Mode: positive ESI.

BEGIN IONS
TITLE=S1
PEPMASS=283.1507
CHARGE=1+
89.060 4 C4H9O2+
95.049 1 C6H7O+
95.087 1
99.044 1 C5H7O2+
109.065 1 C7H9O+
123.082 1
125.061 1
133.086 2
165.093 1
167.069 1
183.103 1
207.104 1
225.110 3 C10H18NaO4+ (loss of C3H6O)
239.059 1
247.136 1
253.090 1
255.035 1
257.069 2
265.111 1
265.141 7 C13H22NaO4+ (loss of H2O)
266.144 1
283.151 100 C13H24NaO5+ (precursor)
END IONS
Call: Tentative composition C13H24NaO5+. This scan alone may not settle the call. Estimated probability 0.85. Retention 88 s.

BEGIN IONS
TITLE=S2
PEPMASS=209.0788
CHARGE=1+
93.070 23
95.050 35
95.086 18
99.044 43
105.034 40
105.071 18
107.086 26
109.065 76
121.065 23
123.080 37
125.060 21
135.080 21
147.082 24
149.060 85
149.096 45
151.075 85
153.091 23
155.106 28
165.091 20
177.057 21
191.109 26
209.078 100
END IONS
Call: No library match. No confident formula. Small ions: 125.060 C7H9O2+, 109.065 C7H9O+, 107.086 C8H11+, 99.044 C5H7O2+, 95.086 C7H11+, 95.050 C6H7O+, 93.070 C7H9+. Retention 81 s.

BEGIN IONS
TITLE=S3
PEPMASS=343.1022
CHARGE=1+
81.034 8 C5H5O+
85.029 5 C4H5O2+
105.034 9 C7H5O+
109.029 4 C6H5O2+
123.044 9 C7H7O2+
140.046 6
155.070 5 C8H11O3+
163.075 13 C10H11O2+
165.055 3
171.065 3
181.049 100 C9H9O4+
182.053 12
193.049 9 C10H9O4+
199.060 4
325.092 7 C15H17O8+ (loss of H2O)
END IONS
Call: Tentatively COc1cc(C(=O)OCC2OC(O)C(O)C(O)C2O)cc(OC)c1O or a related isomer (C15H20O10, [M+H-H2O]+). Class: Tannins. Estimated probability 0.54. Retention 89 s.
Ranked candidates: 0.54 COc1cc(C(=O)OCC2OC(O)C(O)C(O)C2O)cc(OC)c1O as [M+H-H2O]+ | 0.09 Benzoic acid + 1O, 2MeO, O-Hex, COc1cc(C(=O)OC2OC(CO)C(O)C(O)C2O)cc(OC)c1O as [M+H-H2O]+ | 0.03 COc1cc2cc(OC)c1OC1OC(COC2=O)C(O)C(O)C1O as [M+H]+ | 0.34 none of these

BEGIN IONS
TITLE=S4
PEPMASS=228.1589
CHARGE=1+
81.070 18 C6H9+
85.065 16 C5H9O+
95.050 17 C6H7O+
95.087 17
99.044 19 C5H7O2+
107.086 14 C8H11+
109.065 29 C7H9O+
109.101 13 C8H13+
123.081 100
125.060 17 C7H9O2+
149.098 16
151.075 23 C9H11O2+ (loss of C3H11NO)
155.070 14 C8H11O3+ (loss of C4H11N)
165.091 95 C10H13O2+ (loss of C2H9NO)
167.070 36
167.107 25 C10H15O2+ (loss of C2H7NO)
181.050 12
183.102 32 C10H15O3+ (loss of C2H7N)
193.086 17
193.122 19 C12H17O2+ (loss of H2O + NH3)
195.064 16
211.096 13
END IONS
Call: C12H22NO3+; most likely C12H18O3 as [M+NH4]+. No structure assigned. Estimated probability 0.78. Retention 85 s.
Ranked candidates for C12H18O3 [M+NH4]+: 0.10 Jasmonic acid, CCC=CCC1C(=O)CCC1CC(=O)O | 0.90 none of these

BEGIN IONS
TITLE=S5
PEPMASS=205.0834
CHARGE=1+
81.070 3
93.070 3
95.049 3
105.070 3
107.086 3
109.065 4 C7H9O+ (loss of C3H5NaO2)
123.080 5
135.081 3
146.060 5
147.041 83 C7H8NaO2+ (loss of C3H6O)
147.080 4 C10H11O+ (loss of H3NaO2)
148.045 8
149.096 12
178.050 6
188.070 8
205.083 100 C10H14NaO3+ (precursor)
END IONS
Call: Tentative composition C10H14NaO3+. Estimated probability 0.87. Retention 82 s.

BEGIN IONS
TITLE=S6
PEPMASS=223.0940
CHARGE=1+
93.071 1
95.049 3 C6H7O+
99.044 2 C5H7O2+
105.070 1 C8H9+
107.086 2 C8H11+
109.066 2
111.081 2 C7H11O+
119.086 2 C9H11+
121.065 2 C8H9O+
121.101 1
123.081 3
141.091 1 C8H13O2+ (loss of C2H3NaO2)
149.096 3
155.974 1
163.075 1 C10H11O2+ (loss of H5NaO2)
165.091 2 C10H13O2+ (loss of H3NaO2)
177.091 2
189.128 1
205.084 2 C10H14NaO3+ (loss of H2O)
207.099 5
207.141 3
223.094 100 C10H16NaO4+ (precursor)
END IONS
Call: Tentative composition C10H16NaO4+. Estimated probability 0.69. Retention 86 s.

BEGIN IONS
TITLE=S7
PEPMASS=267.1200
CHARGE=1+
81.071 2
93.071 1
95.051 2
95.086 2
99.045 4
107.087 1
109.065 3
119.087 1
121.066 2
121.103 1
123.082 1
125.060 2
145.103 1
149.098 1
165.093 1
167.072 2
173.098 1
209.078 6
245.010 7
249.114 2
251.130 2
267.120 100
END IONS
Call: Tentative composition C12H20NaO5+. Retention 88 s.

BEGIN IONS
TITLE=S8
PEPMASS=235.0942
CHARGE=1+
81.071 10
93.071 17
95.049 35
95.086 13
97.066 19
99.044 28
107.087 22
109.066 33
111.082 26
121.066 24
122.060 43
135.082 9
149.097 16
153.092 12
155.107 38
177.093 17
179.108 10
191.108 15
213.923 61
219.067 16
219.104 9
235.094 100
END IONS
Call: Composition C11H16NaO4+; not identified further. Another ion of the same compound would help confirm this. Retention 82 s.

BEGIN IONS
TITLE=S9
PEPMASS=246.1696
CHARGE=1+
85.065 36 C5H9O+
95.049 18 C6H7O+
95.086 15 C7H11+
99.044 19 C5H7O2+
104.109 26
107.086 17 C8H11+
109.066 28
119.086 17 C9H11+
121.103 16
123.082 18
124.087 41
137.060 15
137.098 21
147.080 18 C10H11O+ (loss of C2H13NO3)
149.096 18
151.075 18 C9H11O2+ (loss of C3H13NO2)
165.091 52 C10H13O2+ (loss of C2H11NO2)
167.107 62 C10H15O2+ (loss of C2H9NO2)
183.101 100 C10H15O3+ (loss of C2H9NO)
185.117 20 C10H17O3+ (loss of C2H7NO)
195.102 20
211.097 18
END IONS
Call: C12H24NO4+; most likely C12H20O4 as [M+NH4]+. No structure assigned. Estimated probability 0.87. Retention 85 s.

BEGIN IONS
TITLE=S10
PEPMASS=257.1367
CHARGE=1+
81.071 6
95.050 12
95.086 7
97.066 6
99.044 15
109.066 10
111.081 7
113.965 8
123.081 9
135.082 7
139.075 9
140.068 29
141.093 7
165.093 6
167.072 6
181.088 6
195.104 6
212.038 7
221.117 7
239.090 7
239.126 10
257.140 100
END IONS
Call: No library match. No confident formula. Precursor loses H2O to 239.126. Small ions: 139.075 C8H11O2+, 111.081 C7H11O+, 95.086 C7H11+. Retention 85 s.

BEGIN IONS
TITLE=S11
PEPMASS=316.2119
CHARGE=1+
86.097 18 C5H12N+
95.051 5
99.044 11 C5H7O2+
116.072 9
121.030 6
123.045 6
123.118 6
139.039 18 C7H7O3+
149.060 23 C9H9O2+
150.063 17
155.072 7
159.067 18
159.078 11
165.055 12 C9H9O3+
176.094 15
199.183 5
200.103 13
214.144 10 C11H20NO3+
216.123 82 C10H18NO4+
217.130 10
300.191 10
316.211 100 C16H30NO5+ (precursor)
END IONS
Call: C16H30NO5+; most likely C16H29NO5 as [M+H]+. No structure assigned. Estimated probability 0.75. Retention 84 s.
Ranked candidates for C16H29NO5 [M+H]+: 0.48 COC(=O)CCC(=O)OCCN1C(C)(C)CC(O)CC1(C)C | 0.11 C=C(CC(=O)OC)OOCCN1C(C)(C)CC(O)CC1(C)C | 0.41 none of these

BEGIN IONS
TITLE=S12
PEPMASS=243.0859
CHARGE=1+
95.050 33 C6H7O+
99.044 10 C5H7O2+
102.092 17
109.065 18 C7H9O+
123.044 23 C7H7O2+
123.081 10
137.060 18 C8H9O2+
140.047 58 C7H8O3+•
149.098 17
153.091 11
155.070 100 C8H11O3+ (loss of C3H4O3)
156.074 11
165.054 22 C9H9O3+ (loss of C2H6O3)
179.073 13
181.049 71 C9H9O4+ (loss of C2H6O2)
193.049 27 C10H9O4+ (loss of CH6O2)
195.065 15 C10H11O4+ (loss of CH4O2)
197.081 12 C10H13O4+ (loss of CH2O2)
207.065 30 C11H11O4+ (loss of 2 H2O)
207.137 10
225.075 26 C11H13O5+ (loss of H2O)
243.089 20
END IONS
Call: Tentatively 2,3-dihydroxy-1-(4-hydroxy-3,5-dimethoxyphenyl)propan-1-one, COc1cc(C(=O)C(O)CO)cc(OC)c1O (C11H14O6, [M+H]+). Estimated probability 0.60. Retention 83 s.
Ranked candidates for C11H14O6 [M+H]+: 0.60 2,3-dihydroxy-1-(4-hydroxy-3,5-dimethoxyphenyl)propan-1-one, COc1cc(C(=O)C(O)CO)cc(OC)c1O | 0.03 methyl 2-hydroxy-2-(4-hydroxy-3,5-dimethoxyphenyl)acetate, COC(=O)C(O)c1cc(OC)c(O)c(OC)c1 | 0.37 none of these

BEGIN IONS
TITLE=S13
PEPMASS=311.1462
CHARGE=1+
85.030 6
95.050 3 C6H7O+
97.029 1
99.045 3
109.066 2
112.088 3
123.081 2
125.061 3
125.097 1
127.040 3
135.082 1
139.041 4
151.039 25 C8H7O3+
151.077 1
169.051 1
223.097 1 C12H15O4+ (loss of C2H9NaO2)
267.120 8 C12H20NaO5+ (loss of C2H4O)
293.141 5
295.086 1
295.120 1
295.156 2
311.145 100 C14H24NaO6+ (precursor)
END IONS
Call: Tentative composition C14H24NaO6+. The call may need more than this one scan. Estimated probability 0.75. Retention 87 s.

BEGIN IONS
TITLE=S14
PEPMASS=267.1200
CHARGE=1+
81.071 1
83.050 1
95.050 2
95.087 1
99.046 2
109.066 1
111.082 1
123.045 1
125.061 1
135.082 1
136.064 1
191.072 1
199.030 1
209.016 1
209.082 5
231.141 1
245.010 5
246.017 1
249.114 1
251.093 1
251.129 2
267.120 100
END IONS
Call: Tentative composition C12H20NaO5+. Retention 82 s.

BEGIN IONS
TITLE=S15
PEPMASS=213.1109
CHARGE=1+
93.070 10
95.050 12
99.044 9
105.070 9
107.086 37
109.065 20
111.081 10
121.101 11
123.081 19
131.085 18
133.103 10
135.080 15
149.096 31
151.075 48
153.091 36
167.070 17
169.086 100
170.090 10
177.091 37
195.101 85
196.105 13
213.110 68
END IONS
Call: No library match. No confident formula. Precursor loses H2O to 195.101, 2 H2O to 177.091, C2H6O to 167.070. Small ions: 111.081 C7H11O+, 109.065 C7H9O+, 107.086 C8H11+, 105.070 C8H9+, 99.044 C5H7O2+, 95.050 C6H7O+, 93.070 C7H9+. Retention 84 s.

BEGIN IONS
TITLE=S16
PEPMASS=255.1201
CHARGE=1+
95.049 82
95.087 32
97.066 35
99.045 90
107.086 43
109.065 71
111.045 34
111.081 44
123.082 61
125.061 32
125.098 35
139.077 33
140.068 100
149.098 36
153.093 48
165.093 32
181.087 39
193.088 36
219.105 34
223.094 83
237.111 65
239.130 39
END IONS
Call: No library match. No confident formula. Precursor loses H2O to 237.111, CH4O to 223.094. Small ions: 111.081 C7H11O+. Retention 83 s.

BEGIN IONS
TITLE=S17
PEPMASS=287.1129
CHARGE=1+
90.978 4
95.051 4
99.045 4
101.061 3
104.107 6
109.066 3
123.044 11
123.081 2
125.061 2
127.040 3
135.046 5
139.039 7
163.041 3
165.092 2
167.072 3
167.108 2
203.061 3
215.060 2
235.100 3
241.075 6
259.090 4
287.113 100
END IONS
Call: Tentative composition C13H19O7+. This scan alone may not settle the call. Retention 81 s.

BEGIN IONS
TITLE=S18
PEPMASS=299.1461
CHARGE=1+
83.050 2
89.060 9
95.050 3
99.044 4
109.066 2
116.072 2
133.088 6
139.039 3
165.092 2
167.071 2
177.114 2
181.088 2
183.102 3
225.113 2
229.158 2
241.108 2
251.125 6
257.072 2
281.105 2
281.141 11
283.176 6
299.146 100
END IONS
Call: Tentative composition C13H24NaO6+. This scan alone may not settle the call. Retention 85 s.

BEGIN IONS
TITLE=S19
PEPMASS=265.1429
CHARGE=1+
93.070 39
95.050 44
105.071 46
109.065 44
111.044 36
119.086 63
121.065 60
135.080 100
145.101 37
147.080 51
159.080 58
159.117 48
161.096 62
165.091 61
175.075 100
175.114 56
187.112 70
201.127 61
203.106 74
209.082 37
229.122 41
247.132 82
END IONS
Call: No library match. No confident formula. Precursor loses H2O to 247.132, 2 H2O to 229.122, CH2O2 + H2O to 201.127, C6H10O4 to 119.086. Small ions: 159.117 C12H15+, 145.101 C11H13+, 121.065 C8H9O+, 119.086 C9H11+, 111.044 C6H7O2+, 109.065 C7H9O+, 95.050 C6H7O+, 93.070 C7H9+. Retention 90 s.

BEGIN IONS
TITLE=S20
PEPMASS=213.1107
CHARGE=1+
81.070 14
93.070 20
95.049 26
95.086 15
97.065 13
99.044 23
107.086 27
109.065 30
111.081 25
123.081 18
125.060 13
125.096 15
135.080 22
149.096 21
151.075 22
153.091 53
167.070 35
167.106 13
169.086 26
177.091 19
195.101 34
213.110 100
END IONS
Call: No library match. No confident formula. Precursor loses H2O to 195.101, 2 H2O to 177.091, CH2O2 to 167.106, C2H6O to 167.070. Small ions: 151.075 C9H11O2+, 125.060 C7H9O2+, 111.081 C7H11O+, 109.065 C7H9O+, 107.086 C8H11+, 99.044 C5H7O2+, 97.065 C6H9O+, 95.086 C7H11+, 95.049 C6H7O+, 93.070 C7H9+, 81.070 C6H9+. Retention 90 s.

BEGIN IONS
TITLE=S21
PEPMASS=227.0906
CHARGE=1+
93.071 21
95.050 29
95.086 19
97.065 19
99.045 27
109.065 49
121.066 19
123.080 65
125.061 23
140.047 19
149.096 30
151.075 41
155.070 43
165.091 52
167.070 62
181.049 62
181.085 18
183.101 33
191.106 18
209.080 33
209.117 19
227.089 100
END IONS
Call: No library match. Formula candidates: C11H15O5+ (80% of fragment height). If right, neutral C11H14O5, [M+H]+. If C11H15O5+: fragments: 209.080 C11H13O4+, 183.101 C10H15O3+, 181.085 C10H13O3+, 181.049 C9H9O4+, 167.070 C9H11O3+, 165.091 C10H13O2+, 155.070 C8H11O3+, 151.075 C9H11O2+, 109.065 C7H9O+, 97.065 C6H9O+, 95.086 C7H11+, 95.050 C6H7O+. Precursor loses H2O to 209.080, CO2 to 183.101, C2H6O to 181.049, C2H4O2 to 167.070. Retention 87 s.

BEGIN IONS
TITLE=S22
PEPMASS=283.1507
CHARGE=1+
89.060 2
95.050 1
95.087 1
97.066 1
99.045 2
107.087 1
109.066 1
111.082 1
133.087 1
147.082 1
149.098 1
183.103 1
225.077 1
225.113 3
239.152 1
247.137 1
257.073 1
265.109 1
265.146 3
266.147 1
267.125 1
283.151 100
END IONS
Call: Tentative composition C13H24NaO5+. This scan alone may not settle the call. Retention 82 s.

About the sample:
Listed for the study as a whole: Homo sapiens, environmental samples
MS platform: Orbitrap (Q-Exactive)
Preparation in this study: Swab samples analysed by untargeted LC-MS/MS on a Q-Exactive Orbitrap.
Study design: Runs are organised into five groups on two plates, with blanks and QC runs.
Material: swab
